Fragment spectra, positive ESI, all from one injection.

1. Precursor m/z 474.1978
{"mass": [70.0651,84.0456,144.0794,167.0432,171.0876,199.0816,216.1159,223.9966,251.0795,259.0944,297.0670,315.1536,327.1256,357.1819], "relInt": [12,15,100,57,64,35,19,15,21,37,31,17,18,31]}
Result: Fragments with one fitting formula: 84.0456 C4H6NO+, 70.0651 C4H8N+. RT = 5.2 min

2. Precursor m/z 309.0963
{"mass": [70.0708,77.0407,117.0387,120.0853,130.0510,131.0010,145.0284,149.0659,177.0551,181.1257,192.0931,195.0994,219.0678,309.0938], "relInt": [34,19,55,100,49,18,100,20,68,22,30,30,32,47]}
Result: Neutral losses: C5H8O4 to 177.0551. RT = 5.2 min

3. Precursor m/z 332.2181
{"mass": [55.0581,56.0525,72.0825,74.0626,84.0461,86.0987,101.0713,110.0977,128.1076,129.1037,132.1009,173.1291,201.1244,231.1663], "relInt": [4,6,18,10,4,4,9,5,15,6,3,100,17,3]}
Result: Ion C15H30N3O5+, likely [M+H]+ of C15H29N3O5; structure open. Estimated probability 0.98. RT = 5.1 min.
Fragment ions: 101.0713 C4H9N2O+ | 110.0977 C7H12N+ | 128.1076 C7H14NO+ | 173.1291 C8H17N2O2+ loss of C7H13NO3 | 201.1244 C9H17N2O3+ loss of C6H13NO2
Structure candidates for C15H29N3O5 [M+H]+, most likely first: Thr-Val-Leu, CC(C)CC(NC(=O)C(NC(=O)C(N)C(C)O)C(C)C)C(=O)O 21% | Thr-Val-Ile, CCC(C)C(NC(=O)C(NC(=O)C(N)C(C)O)C(C)C)C(=O)O 9% | other 70%

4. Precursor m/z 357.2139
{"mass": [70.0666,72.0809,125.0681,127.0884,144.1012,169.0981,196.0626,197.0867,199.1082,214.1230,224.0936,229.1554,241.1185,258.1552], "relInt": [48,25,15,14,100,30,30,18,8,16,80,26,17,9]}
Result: Tentative composition C16H29N4O5+. The call may need more than this one scan. Estimated probability 0.78. RT = 5.0 min.
Fragment ions: 72.0809 C4H10N+ | 144.1012 C7H14NO2+ | 169.0981 C8H13N2O2+ loss of C8H16N2O3 | 196.0626 C12H8N2O+• | 199.1082 C9H15N2O3+ loss of C7H14N2O2 | 214.1230 C14H16NO+ loss of C2H13N3O4 | 224.0936 C11H14NO4+ loss of C5H15N3O | 229.1554 C11H21N2O3+ loss of C5H8N2O2 | 241.1185 C11H17N2O4+ loss of C5H12N2O

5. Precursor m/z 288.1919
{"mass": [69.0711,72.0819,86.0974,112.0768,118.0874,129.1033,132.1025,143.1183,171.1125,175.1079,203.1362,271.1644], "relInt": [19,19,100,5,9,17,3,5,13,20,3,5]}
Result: Tentatively Ile-Gly-Val, CCC(C)C(N)C(=O)NCC(=O)NC(C(=O)O)C(C)C or a related isomer (C13H25N3O4, [M+H]+). Likely class: Polypeptides. Estimated probability 0.52. RT = 5.1 min.
Fragment ions: 69.0711 C5H9+ | 72.0819 C4H10N+ | 86.0974 C5H12N+ | 112.0768 C6H10NO+ loss of C7H16N2O3 | 118.0874 C5H12NO2+ loss of C8H14N2O2 | 129.1033 C6H13N2O+ loss of C7H13NO3 | 143.1183 C7H15N2O+ loss of C6H11NO3 | 171.1125 C8H15N2O2+ loss of C5H11NO2 | 175.1079 C7H15N2O3+ loss of C6H11NO | 271.1644 C13H23N2O4+ loss of NH3
Structure candidates for C13H25N3O4 [M+H]+, most likely first: Ile-Gly-Val, CCC(C)C(N)C(=O)NCC(=O)NC(C(=O)O)C(C)C 34% | Leu-Gly-Val, CC(C)CC(N)C(=O)NCC(=O)NC(C(=O)O)C(C)C 6% | other 60%

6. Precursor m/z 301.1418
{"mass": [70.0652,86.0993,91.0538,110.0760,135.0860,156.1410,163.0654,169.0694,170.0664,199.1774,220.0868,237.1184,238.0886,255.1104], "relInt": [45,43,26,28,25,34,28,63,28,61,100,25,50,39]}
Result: Fragments with one fitting formula: 91.0538 C7H7+, 70.0652 C4H8N+. RT = 5.2 min

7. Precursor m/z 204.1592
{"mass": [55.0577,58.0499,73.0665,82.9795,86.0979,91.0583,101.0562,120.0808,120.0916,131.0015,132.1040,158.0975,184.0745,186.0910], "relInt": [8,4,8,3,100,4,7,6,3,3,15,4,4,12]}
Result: Tentative composition C10H22NO3+. The call may need more than this one scan. Much of the strong signal is not assigned to this ion. RT = 5.1 min

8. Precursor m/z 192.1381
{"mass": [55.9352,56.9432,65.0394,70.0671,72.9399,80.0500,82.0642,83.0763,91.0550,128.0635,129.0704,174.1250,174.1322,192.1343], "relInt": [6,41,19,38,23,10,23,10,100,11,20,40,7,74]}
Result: Fragments with one fitting formula: 91.0550 C7H7+, 80.0500 C5H6N+, 65.0394 C5H5+. RT = 5.2 min

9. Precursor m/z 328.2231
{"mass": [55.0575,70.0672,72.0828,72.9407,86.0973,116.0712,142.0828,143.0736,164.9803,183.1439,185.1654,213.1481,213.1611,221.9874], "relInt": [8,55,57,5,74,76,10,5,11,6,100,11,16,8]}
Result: Tentatively Leu-Val-Pro, CC(C)CC(N)C(=O)NC(C(=O)N1CCCC1C(=O)O)C(C)C or a related isomer (C16H29N3O4, [M+H]+). Likely class: Carboxylic acids and derivatives. Estimated probability 0.52. RT = 5.2 min.
Fragment ions: 86.0973 C5H12N+ | 116.0712 C5H10NO2+ | 185.1654 C10H21N2O+ loss of C6H9NO3 | 213.1481 C12H21O3+ loss of C4H9N3O | 213.1611 C11H21N2O2+ loss of C5H9NO2
Structure candidates for C16H29N3O4 [M+H]+, most likely first: Ile-Val-Pro, CCC(C)C(N)C(=O)NC(C(=O)N1CCCC1C(=O)O)C(C)C 10% | Val-Ile-Pro, CCC(C)C(NC(=O)C(N)C(C)C)C(=O)N1CCCC1C(=O)O 8% | Leu-Val-Pro, CC(C)CC(N)C(=O)NC(C(=O)N1CCCC1C(=O)O)C(C)C 6% | Val-Leu-Pro, CC(C)CC(NC(=O)C(N)C(C)C)C(=O)N1CCCC1C(=O)O 4% | other 72%

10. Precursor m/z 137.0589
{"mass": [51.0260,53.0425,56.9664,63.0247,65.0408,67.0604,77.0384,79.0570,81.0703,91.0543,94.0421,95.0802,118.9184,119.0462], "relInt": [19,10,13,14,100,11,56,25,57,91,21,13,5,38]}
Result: Ion C8H9O2+, likely [M+H]+ of C8H8O2; structure open. RT = 5.2 min

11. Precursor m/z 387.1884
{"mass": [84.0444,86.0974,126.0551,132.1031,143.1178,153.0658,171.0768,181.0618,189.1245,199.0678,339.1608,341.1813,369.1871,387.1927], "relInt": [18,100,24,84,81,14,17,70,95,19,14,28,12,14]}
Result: Fragments with one fitting formula: 132.1031 C6H14NO2+, 86.0974 C5H12N+, 84.0444 C4H6NO+. RT = 5.1 min

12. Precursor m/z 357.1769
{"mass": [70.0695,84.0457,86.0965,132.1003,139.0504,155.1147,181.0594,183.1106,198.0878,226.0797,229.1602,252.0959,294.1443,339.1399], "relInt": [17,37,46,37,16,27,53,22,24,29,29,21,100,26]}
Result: Tentative composition C15H25N4O6+. Estimated probability 0.57. RT = 5.2 min.
Fragment ions: 84.0457 C4H6NO+ | 86.0965 C5H12N+ | 139.0504 C6H7N2O2+ | 198.0878 C8H12N3O3+ loss of C7H13NO3 | 294.1443 C14H20N3O4+ loss of CH5NO2

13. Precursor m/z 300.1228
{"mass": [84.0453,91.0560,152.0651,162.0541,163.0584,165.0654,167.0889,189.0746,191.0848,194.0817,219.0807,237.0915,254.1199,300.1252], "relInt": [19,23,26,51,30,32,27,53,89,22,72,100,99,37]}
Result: Fragments with one fitting formula: 84.0453 C4H6NO+. RT = 5.3 min

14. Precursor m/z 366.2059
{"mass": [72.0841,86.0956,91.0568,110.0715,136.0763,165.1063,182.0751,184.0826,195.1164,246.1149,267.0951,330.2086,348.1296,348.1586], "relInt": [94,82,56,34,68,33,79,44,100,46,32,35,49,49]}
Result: Fragments with one fitting formula: 86.0956 C5H12N+. RT = 5.2 min

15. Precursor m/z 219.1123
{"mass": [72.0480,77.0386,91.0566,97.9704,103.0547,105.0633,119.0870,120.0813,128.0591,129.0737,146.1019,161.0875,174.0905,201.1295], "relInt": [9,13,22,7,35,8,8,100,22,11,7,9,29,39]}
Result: Ion C12H15N2O2+, likely [M+H]+ of C12H14N2O2; structure open. Estimated probability 0.72. RT = 5.2 min.
Fragment ions: 77.0386 C6H5+ loss of C6H10N2O2 | 103.0547 C8H7+ loss of C4H8N2O2 | 120.0813 C8H10N+ loss of C4H5NO2 | 174.0905 C11H12NO+ loss of CH3NO

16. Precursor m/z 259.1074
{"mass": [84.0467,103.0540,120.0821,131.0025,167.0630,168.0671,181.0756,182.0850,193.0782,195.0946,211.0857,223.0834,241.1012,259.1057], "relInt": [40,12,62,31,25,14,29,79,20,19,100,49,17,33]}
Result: Ion C14H15N2O3+, likely [M+H]+ of C14H14N2O3; structure open. RT = 5.1 min

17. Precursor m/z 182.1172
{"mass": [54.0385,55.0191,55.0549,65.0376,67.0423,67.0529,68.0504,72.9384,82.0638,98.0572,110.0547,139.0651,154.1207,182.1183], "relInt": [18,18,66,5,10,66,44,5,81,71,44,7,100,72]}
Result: Fragments with one fitting formula: 68.0504 C4H6N+, 55.0549 C4H7+. RT = 5.2 min

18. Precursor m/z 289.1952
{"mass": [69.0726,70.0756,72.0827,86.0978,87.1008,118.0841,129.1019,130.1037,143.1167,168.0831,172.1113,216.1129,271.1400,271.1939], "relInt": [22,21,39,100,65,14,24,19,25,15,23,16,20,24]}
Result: The ion is C13H26N3O4+. What was isolated is the M+1 isotope of that ion. RT = 5.1 min

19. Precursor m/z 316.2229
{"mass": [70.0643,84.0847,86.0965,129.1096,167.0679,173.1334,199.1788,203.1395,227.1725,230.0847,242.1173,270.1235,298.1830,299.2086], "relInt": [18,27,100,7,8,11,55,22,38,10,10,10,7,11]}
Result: Tentative composition C15H30N3O4+. The call may need more than this one scan. Estimated probability 0.70. RT = 5.3 min.
Fragment ions: 70.0643 C4H8N+ | 86.0965 C5H12N+ | 173.1334 C13H17+ loss of C2H13N3O4 | 203.1395 C9H19N2O3+ loss of C6H11NO

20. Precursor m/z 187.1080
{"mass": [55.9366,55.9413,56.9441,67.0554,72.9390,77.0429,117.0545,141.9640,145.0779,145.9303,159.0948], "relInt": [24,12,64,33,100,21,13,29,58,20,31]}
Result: Fragments with one fitting formula: 117.0545 C5H9O3+, 67.0554 C5H7+. RT = 5.1 min

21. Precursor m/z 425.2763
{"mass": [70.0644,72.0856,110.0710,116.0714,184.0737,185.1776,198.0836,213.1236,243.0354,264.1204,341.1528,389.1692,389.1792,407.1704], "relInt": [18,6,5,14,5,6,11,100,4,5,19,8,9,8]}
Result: Tentative composition C21H37N4O5+. Estimated probability 0.82. RT = 5.2 min.
Fragment ions: 70.0644 C4H8N+ | 110.0710 C5H8N3+ | 116.0714 C5H10NO2+ | 213.1236 C10H17N2O3+
Structure candidates for C21H36N4O5 [M+H]+, most likely first: CC(C)CC(N)C(=O)NC(C(=O)N1CCCC1C(=O)N1CCCC1C(=O)O)C(C)C 16% | CC(C)CC(NC(=O)C(N)C(C)C)C(=O)N1CCCC1C(=O)N1CCCC1C(=O)O (in silico) 8% | CC(C)C(N)C(=O)N(C)C(C(=O)N1CCCC1C(=O)N1CCCC1C(=O)O)C(C)C 6% | CCC(C)C(NC(=O)C(N)C(C)C)C(=O)N1CCCC1C(=O)N1CCCC1C(=O)O (in silico) 4% | CCC(C)C(N)C(=O)NC(C(=O)N1CCCC1C(=O)N1CCCC1C(=O)O)C(C)C (in silico) 3% | other 63%

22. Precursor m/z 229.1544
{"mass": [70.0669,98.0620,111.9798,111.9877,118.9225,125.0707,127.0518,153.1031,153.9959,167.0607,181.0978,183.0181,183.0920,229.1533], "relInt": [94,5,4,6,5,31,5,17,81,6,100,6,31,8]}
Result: Tentative composition C11H21N2O3+. Much of the strong signal is not assigned to this ion. RT = 5.2 min

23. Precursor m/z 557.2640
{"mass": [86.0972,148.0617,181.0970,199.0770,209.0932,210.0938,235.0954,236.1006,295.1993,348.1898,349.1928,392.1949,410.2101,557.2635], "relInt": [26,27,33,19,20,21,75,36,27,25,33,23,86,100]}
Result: Ion C24H38N5O10+, likely [M+H]+ of C24H37N5O10; structure open. Likely class: Polypeptides. What was isolated is the M+1 isotope of that ion. Estimated probability 0.88. RT = 5.2 min

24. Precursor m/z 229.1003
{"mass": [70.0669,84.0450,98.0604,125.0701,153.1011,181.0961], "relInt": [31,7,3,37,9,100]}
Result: Tentatively cyclo(methionylpropyl), CSCCC1NC(=O)C2CCCN2C1=O or a related isomer (C10H16N2O2S, [M+H]+). Estimated probability 0.59. RT = 5.1 min.
Fragment ions: 84.0450 C4H6NO+ loss of C6H11NOS | 125.0701 C6H9N2O+ loss of C4H8OS | 181.0961 C9H13N2O2+ loss of CH4S
Structure candidates for C10H16N2O2S [M+H]+, most likely first: cyclo(methionylpropyl), CSCCC1NC(=O)C2CCCN2C1=O 59% | other 41%

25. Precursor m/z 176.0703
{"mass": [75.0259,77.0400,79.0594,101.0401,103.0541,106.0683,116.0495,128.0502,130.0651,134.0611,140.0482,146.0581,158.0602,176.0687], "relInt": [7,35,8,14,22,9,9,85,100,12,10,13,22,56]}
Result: Neutral losses: H2O to 158.0602, C2H2O to 134.0611, CH2O2 to 130.0651. Fragments with one fitting formula: 130.0651 C9H8N+, 128.0502 C9H6N+, 116.0495 C8H6N+, 103.0541 C8H7+. RT = 5.3 min

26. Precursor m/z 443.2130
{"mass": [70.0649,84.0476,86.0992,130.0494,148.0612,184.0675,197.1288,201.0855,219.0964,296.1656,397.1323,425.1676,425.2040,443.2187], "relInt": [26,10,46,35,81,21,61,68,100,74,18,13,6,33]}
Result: Tentative composition C19H31N4O8+. Estimated probability 0.69. RT = 5.2 min.
Fragment ions: 70.0649 C4H8N+ | 130.0494 C5H8NO3+ | 148.0612 C5H10NO4+ | 197.1288 C10H17N2O2+ | 219.0964 C8H15N2O5+ | 296.1656 C17H20N4O+• | 425.2040 C19H29N4O7+ loss of H2O | 443.2187 C19H31N4O8+ (precursor)
Structure candidates for C19H30N4O8 [M+H]+, most likely first: CCC(C)C(NC(=O)C1CCC(=O)N1)C(=O)NC(C)C(=O)NC(CCC(=O)O)C(=O)O (in silico) 7% | CC(C)CC(NC(=O)C1CCC(=O)N1)C(=O)NC(C)C(=O)NC(CCC(=O)O)C(=O)O (in silico) 3% | other 90%

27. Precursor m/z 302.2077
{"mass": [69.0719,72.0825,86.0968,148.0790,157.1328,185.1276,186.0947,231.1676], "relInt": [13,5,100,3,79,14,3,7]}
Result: Tentatively Ala-Ile-Val, CCC(C)C(NC(=O)C(C)N)C(=O)NC(C(=O)O)C(C)C or a related isomer (C14H27N3O4, [M+H]+). Estimated probability 0.59. RT = 5.2 min.
Fragment ions: 86.0968 C5H12N+ | 157.1328 C8H17N2O+ loss of C6H11NO3 | 185.1276 C9H17N2O2+ loss of C5H11NO2
Structure candidates for C14H27N3O4 [M+H]+, most likely first: Ala-Ile-Val, CCC(C)C(NC(=O)C(C)N)C(=O)NC(C(=O)O)C(C)C 59% | Ala-Leu-Val, CC(C)CC(NC(=O)C(C)N)C(=O)NC(C(=O)O)C(C)C 6% | other 35%

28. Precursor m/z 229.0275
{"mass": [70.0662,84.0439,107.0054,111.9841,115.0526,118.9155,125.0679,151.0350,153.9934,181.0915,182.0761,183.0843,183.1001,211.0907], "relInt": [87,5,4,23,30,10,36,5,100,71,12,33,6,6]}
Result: Tentative composition C8H9N2O4S+. The call may need more than this one scan. Much of the strong signal is not assigned to this ion. RT = 5.2 min

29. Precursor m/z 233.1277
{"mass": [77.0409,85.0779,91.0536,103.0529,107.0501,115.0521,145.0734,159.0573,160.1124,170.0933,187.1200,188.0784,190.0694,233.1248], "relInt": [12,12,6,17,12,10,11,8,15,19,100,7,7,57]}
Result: Fragments with one fitting formula: 160.1124 C11H14N+, 107.0501 C7H7O+. RT = 5.2 min

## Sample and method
Source given for the study: vinegar
Instrument: Agilent 5977B,  TripleTOF5600
Run details: material: commercial vinegar
Data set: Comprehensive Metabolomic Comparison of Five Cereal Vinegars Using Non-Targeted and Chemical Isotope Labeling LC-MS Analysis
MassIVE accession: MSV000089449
